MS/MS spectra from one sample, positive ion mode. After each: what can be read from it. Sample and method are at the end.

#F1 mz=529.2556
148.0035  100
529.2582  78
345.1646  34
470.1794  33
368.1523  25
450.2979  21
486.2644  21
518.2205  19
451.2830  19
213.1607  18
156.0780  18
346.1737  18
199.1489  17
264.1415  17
No confident match or formula. RT = 4.0 min

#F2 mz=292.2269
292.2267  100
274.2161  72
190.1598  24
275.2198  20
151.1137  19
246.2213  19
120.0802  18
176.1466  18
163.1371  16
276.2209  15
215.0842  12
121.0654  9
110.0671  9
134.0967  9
Mass differences fit H2O to 274.2161, CH2O2 to 246.2213. Likely formula C18H29NO2 ([M+H]+, ion C18H30NO2+). RT = 4.3 min

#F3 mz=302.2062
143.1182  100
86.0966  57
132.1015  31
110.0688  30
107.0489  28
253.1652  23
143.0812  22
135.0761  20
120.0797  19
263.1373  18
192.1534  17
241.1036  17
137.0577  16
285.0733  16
Ion formula probably C14H28N3O4+. This scan alone may not settle the call. RT = 3.1 min.
Possible structures for C14H27N3O4 [M+H]+ (probability): 10% Gly-Leu-Ile, CCC(C)C(NC(=O)C(CC(C)C)NC(=O)CN)C(=O)O; 9% Gly-Ile-Ile, CCC(C)C(NC(=O)C(NC(=O)CN)C(C)CC)C(=O)O; 8% Val-Ala-Ile, CCC(C)C(NC(=O)C(C)NC(=O)C(N)C(C)C)C(=O)O; 5% Gly-Ile-Leu, CCC(C)C(NC(=O)CN)C(=O)NC(CC(C)C)C(=O)O; 4% Ala-Val-Ile, CCC(C)C(NC(=O)C(NC(=O)C(C)N)C(C)C)C(=O)O; 64% something else

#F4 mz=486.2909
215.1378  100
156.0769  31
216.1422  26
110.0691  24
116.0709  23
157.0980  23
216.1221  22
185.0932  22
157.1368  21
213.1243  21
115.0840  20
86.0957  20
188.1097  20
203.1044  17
Fragments with one fitting formula: 116.0709 C5H10NO2+, 86.0957 C5H12N+. Often a marker: 86.0957 (leucine or isoleucine immonium); isomers are possible. RT = 2.8 min

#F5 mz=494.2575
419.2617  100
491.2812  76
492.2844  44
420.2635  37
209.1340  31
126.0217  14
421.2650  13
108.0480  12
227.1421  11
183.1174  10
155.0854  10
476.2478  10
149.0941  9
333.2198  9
Fragments with one fitting formula: 155.0854 C12H11+. RT = 4.4 min

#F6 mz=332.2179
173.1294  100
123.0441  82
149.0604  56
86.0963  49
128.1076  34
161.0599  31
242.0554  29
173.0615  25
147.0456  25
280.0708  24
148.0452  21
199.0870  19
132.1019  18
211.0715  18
Peaks explained: 173.1294 C8H17N2O2+, 149.0604 C9H9O2+, 123.0441 C7H7O2+, 86.0963 C5H12N+. Ion formula probably C15H30N3O5+. RT = 3.0 min

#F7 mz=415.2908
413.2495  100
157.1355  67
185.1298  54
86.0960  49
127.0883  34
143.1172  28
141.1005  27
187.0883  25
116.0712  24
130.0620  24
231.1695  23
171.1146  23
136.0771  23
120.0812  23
Fragments with one fitting formula: 136.0771 C8H10NO+, 120.0812 C8H10N+, 116.0712 C5H10NO2+, 86.0960 C5H12N+. Often a marker: 136.0771 (tyrosine immonium), 120.0812 (phenylalanine immonium), 86.0960 (leucine or isoleucine immonium); isomers are possible. RT = 3.4 min

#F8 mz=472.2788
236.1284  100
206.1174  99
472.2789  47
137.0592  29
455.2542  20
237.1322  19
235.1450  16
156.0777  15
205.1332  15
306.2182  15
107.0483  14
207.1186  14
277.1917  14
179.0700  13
Mass differences fit NH3 to 455.2542. Assigned ions: 236.1284 C13H18NO3+, 206.1174 C12H16NO2+. Ion formula probably C26H38N3O5+. RT = 3.2 min.
Possible structures for C26H37N3O5 [M+H]+ (probability): 7% COc1cc(CCC(=O)NCCCN(CCCCN)C(=O)CCc2ccc(O)cc2)ccc1O (in silico); 3% COc1cc(CCC(=O)NCCCCNCCCNC(=O)CCc2ccc(O)cc2)ccc1O (in silico); 90% something else

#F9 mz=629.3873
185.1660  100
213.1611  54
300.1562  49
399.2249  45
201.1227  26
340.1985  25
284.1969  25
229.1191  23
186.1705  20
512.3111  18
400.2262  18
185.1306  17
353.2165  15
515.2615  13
Ion formula probably C29H53N6O9+. RT = 3.6 min

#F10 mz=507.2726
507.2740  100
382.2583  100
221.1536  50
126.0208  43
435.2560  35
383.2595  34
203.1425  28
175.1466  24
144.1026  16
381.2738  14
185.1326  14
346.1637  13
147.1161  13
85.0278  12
Ion formula probably C23H43N2O8S+. RT = 4.0 min

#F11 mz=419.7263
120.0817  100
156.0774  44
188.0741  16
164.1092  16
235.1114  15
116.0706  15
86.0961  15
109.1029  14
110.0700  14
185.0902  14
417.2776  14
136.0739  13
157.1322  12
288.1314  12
Fragments with one fitting formula: 120.0817 C8H10N+, 116.0706 C5H10NO2+, 86.0961 C5H12N+. Often a marker: 120.0817 (phenylalanine immonium); isomers are possible. RT = 3.3 min

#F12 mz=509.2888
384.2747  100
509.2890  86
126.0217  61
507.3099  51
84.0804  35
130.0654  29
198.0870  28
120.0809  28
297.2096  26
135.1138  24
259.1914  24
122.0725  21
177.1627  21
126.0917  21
Fragments with one fitting formula: 130.0654 C9H8N+, 120.0809 C8H10N+, 84.0804 C5H10N+. Often a marker: 130.0654 (indole methylene), 120.0809 (phenylalanine immonium), 84.0804 (lysine or pipecolate immonium); isomers are possible. RT = 4.2 min

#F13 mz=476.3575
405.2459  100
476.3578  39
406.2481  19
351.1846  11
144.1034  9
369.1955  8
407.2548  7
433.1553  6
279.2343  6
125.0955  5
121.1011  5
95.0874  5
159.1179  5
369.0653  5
Ion formula probably C25H50NO7+. Much of the strong signal is not assigned to this ion. RT = 4.2 min

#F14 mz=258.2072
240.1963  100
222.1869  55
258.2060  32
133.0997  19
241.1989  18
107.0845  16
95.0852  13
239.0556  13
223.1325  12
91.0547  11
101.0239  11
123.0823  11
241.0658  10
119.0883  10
Mass differences fit H2O to 240.1963, 2 H2O to 222.1869. Likely formula C14H27NO3 ([M+H]+, ion C14H28NO3+). RT = 3.0 min

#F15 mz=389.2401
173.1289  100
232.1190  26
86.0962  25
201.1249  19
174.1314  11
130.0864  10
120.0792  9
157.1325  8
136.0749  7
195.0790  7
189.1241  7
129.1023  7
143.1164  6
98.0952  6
Ion formula probably C17H33N4O6+. RT = 2.9 min.
Possible structures for C17H32N4O6 [M+H]+ (probability): 10% CCC(C)C(NC(=O)C(N)CO)C(=O)NC(C(=O)NC(C)C(=O)O)C(C)C; 90% something else

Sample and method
Organism or sample type: Mus musculus
MS platform: maXis
Treatment: drinking water only (control)
Method: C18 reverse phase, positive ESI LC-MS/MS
Time: day after treatment: d12
Treatment stage: Post-treatment
Material: feces
Tags: Metabolomics
